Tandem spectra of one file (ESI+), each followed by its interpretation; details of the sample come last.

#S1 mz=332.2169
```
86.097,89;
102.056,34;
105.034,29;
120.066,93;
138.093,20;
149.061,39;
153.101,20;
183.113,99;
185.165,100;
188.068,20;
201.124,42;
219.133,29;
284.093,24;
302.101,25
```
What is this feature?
Ion formula probably C15H30N3O5+. The call may need more than this one scan. Observed at 51 s.
Peak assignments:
219.133: C9H19N2O4+
201.124: C9H17N2O3+
188.068: C6H10N3O4+
185.165: C10H21N2O+
183.113: C9H15N2O2+
149.061: C9H9O2+
138.093: C8H12NO+
120.066: C4H10NO3+
105.034: C7H5O+
102.056: C4H8NO2+
86.097: C5H12N+
Candidates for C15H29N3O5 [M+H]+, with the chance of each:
Leu-Val-Thr, CC(C)CC(N)C(=O)NC(C(=O)NC(C(=O)O)C(C)O)C(C)C: 8%
Ile-Val-Thr, CCC(C)C(N)C(=O)NC(C(=O)NC(C(=O)O)C(C)O)C(C)C: 4%
other: 88%

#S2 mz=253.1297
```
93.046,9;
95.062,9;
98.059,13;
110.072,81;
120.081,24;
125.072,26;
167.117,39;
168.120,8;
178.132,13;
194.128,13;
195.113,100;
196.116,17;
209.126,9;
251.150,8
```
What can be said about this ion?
Likely formula C11H16N4O3 ([M+H]+, ion C11H17N4O3+). Observed at 36 s.
Peak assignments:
195.113: C10H15N2O2+ (CH2N2O lost)
194.128: C10H16N3O+ (CHNO2 lost)
178.132: C10H16N3+ (CHNO3 lost)
167.117: C9H15N2O+ (C2H2N2O2 lost)
125.072: C6H9N2O+
120.081: C8H10N+
110.072: C5H8N3+
95.062: C5H7N2+
93.046: C5H5N2+
Candidates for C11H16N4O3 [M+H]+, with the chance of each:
Histidylproline, NC(Cc1c[nH]cn1)C(=O)N1CCCC1C(=O)O: 10%
Pro-His, O=C(O)C(Cc1cnc[nH]1)NC(=O)C1CCCN1: 4%
other: 86%

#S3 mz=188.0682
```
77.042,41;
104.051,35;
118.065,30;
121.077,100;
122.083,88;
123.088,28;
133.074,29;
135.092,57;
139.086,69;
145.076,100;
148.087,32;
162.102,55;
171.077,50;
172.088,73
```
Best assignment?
Formula: undetermined. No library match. Observed at 38 s.

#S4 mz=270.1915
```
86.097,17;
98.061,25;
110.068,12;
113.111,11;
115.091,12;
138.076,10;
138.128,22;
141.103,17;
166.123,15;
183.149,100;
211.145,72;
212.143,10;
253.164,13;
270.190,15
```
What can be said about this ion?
Likely formula C12H23N5O2 ([M+H]+, ion C12H24N5O2+). Observed at 57 s.
Peak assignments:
211.145: C11H19N2O2+ (CH5N3 lost)
183.149: C10H19N2O+ (C2H5N3O lost)
166.123: C10H16NO+
141.103: C7H13N2O+
138.128: C9H16N+
138.076: C5H8N5+
98.061: C5H8NO+
86.097: C5H12N+
Candidates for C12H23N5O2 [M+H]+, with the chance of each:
cyclo(L-Leu-Arg), CC(C)CC1NC(=O)C(CCCNC(=N)N)NC1=O: 38%
CCC(C)C1NC(=O)C(CCCNC(=N)N)NC1=O (in silico): 4%
other: 58%

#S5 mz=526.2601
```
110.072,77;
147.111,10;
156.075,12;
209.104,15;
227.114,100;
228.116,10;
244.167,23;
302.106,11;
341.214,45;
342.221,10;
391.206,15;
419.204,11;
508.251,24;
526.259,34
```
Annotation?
[M+H]+ of C22H35N7O8; a weak lead is CC(C)CC(NC(=O)CNC(=O)C(N)CCC(=O)O)C(=O)NC(Cc1cnc[nH]1)C(=O)NC(C)C(=O)O or something close to it. Likely class: Polypeptides. Observed at 50 s.
Peak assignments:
526.259: C22H36N7O8+ precursor
508.251: C22H34N7O7+ (H2O lost)
419.204: C19H27N6O5+
391.206: C17H31N2O8+
341.214: C11H29N6O6+
244.167: C11H22N3O3+
110.072: C5H8N3+
Candidates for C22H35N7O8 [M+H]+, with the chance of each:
CC(C)CC(NC(=O)CNC(=O)C(N)CCC(=O)O)C(=O)NC(Cc1cnc[nH]1)C(=O)NC(C)C(=O)O: 24%
CCC(C)C(NC(=O)CNC(=O)C(N)CCC(=O)O)C(=O)NC(Cc1cnc[nH]1)C(=O)NC(C)C(=O)O (in silico): 3%
other: 73%

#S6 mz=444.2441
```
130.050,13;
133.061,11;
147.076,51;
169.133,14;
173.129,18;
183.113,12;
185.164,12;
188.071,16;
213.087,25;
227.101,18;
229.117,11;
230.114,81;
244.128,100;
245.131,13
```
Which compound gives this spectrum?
Likely formula C19H33N5O7 ([M+H]+, ion C19H34N5O7+). Observed at 50 s.
Peak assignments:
230.114: C9H16N3O4+
213.087: C9H13N2O4+
188.071: C11H10NO2+
183.113: C9H15N2O2+
173.129: C8H17N2O2+
169.133: C9H17N2O+
147.076: C5H11N2O3+
133.061: C4H9N2O3+
130.050: C5H8NO3+

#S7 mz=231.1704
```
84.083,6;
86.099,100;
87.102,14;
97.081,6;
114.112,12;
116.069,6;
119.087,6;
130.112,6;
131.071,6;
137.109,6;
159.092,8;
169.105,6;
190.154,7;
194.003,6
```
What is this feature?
Likely formula C11H22N2O3 ([M+H]+, ion C11H23N2O3+). Much of the strong signal is not assigned to this ion. Observed at 35 s.

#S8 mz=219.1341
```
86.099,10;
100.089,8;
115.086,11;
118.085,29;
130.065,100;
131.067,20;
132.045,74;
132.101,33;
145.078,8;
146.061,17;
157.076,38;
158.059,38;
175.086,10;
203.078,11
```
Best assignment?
Ion formula probably C9H19N2O4+. The call may need more than this one scan. Observed at 25 s.
Peak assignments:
132.101: C6H14NO2+ (C3H5NO2 lost)
130.065: C9H8N+ (H11NO4 lost)
115.086: C5H11N2O+
86.099: C5H12N+

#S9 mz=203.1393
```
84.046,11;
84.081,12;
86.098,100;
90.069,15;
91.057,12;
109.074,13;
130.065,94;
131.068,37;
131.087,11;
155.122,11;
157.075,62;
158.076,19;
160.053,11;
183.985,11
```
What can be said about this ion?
Likely formula C9H18N2O3 ([M+H]+, ion C9H19N2O3+). A better scan would help confirm this. Observed at 28 s.
Peak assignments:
86.098: C5H12N+
84.081: C5H10N+
84.046: C4H6NO+
Candidates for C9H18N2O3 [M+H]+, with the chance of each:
H-Beta-Ala-Leu-OH, CC(C)CC(NC(=O)CCN)C(=O)O: 5%
Ala-Leu, CC(C)CC(NC(=O)C(C)N)C(=O)O: 4%
Leu-ala, CC(C)CC(N)C(=O)NC(C)C(=O)O: 4%
other: 87%

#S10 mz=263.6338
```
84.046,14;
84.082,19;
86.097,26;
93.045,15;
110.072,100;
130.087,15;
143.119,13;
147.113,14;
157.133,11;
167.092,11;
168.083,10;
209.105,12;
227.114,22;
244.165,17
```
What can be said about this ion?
Formula: undetermined. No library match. Observed at 52 s.

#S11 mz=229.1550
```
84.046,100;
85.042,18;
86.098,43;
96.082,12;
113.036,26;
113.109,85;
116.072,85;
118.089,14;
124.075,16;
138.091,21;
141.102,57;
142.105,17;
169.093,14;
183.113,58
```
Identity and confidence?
Ion formula probably C11H21N2O3+. Observed at 54 s.
Peak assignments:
183.113: C9H15N2O2+ (C2H6O lost)
141.102: C7H13N2O+ (C4H8O2 lost)
138.091: C8H12NO+ (C3H9NO2 lost)
124.075: C7H10NO+
116.072: C5H10NO2+
113.109: C6H13N2+
113.036: C4H5N2O2+
96.082: C6H10N+
86.098: C5H12N+
85.042: C3H5N2O+
84.046: C4H6NO+

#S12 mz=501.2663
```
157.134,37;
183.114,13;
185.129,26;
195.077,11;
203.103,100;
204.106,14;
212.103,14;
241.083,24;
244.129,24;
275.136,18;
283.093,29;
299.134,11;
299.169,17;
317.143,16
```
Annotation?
Likely formula C21H36N6O8 ([M+H]+, ion C21H37N6O8+). A better scan would help confirm this. Observed at 48 s.
Peak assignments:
283.093: C12H15N2O6+
275.136: C10H19N4O5+
244.129: C10H18N3O4+
212.103: C9H14N3O3+
195.077: C9H11N2O3+
185.129: C9H17N2O2+
183.114: C9H15N2O2+
157.134: C8H17N2O+
Candidates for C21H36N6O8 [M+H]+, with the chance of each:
CC(C)CC(NC(=O)C(C)N)C(=O)NC(CC(N)=O)C(=O)N1CCCC1C(=O)NC(CO)C(=O)O (in silico): 6%
CCC(C)C(NC(=O)C(C)N)C(=O)NC(CC(N)=O)C(=O)N1CCCC1C(=O)NC(CO)C(=O)O (in silico): 4%
other: 90%

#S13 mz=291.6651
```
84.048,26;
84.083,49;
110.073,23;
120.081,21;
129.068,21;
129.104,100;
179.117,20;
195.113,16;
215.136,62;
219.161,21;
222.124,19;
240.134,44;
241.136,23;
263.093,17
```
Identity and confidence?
Formula: undetermined. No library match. Observed at 55 s.

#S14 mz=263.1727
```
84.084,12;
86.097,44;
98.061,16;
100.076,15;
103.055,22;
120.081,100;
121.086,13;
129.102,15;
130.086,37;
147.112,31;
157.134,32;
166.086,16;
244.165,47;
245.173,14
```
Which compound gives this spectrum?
By mass alone: 86.097 C5H12N+. Formula: undetermined. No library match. Observed at 33 s.

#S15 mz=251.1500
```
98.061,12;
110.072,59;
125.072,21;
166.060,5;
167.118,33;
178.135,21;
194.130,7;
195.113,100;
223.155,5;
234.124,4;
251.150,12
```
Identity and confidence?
Likely formula C12H18N4O2 ([M+H]+, ion C12H19N4O2+). Observed at 18 s.
Peak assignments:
251.150: C12H19N4O2+ precursor
234.124: C12H16N3O2+ (NH3 lost)
223.155: C11H19N4O+ (CO lost)
195.113: C10H15N2O2+ (C2H4N2 lost)
194.130: C10H16N3O+ (C2H3NO lost)
178.135: C10H16N3+ (C2H3NO2 lost)
167.118: C9H15N2O+ (C3H4N2O lost)
166.060: C7H8N3O2+ (C5H11N lost)
125.072: C6H9N2O+
110.072: C5H8N3+
98.061: C5H8NO+
Candidates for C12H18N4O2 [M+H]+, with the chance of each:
Cyclo(histidyl-leucyl), CC(C)CC1NC(=O)C(Cc2cnc[nH]2)NC1=O: 37%
other: 63%

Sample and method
Mass spectrometer: maxis
Preparation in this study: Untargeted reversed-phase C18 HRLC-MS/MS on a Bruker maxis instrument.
Run type: medium control
Medium: CA-MHB
Data set: UCSD U01 iARM Preliminary Metabolomics Untargeted RP-C18
Tags: UCSD U01
